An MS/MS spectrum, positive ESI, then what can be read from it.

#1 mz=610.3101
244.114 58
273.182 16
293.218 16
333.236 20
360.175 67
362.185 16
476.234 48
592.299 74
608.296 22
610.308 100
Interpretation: Neutral losses: H2O to 592.299. Tentative formulas, best first: C33H44N3O8+ 0.11. RT = 486 s

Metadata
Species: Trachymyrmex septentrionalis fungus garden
Instrument: maXis
Method: C18 reversed phase, ESI, maXis Q-TOF
Material: fungus garden
Extract: dichloromethane/methanol
Title: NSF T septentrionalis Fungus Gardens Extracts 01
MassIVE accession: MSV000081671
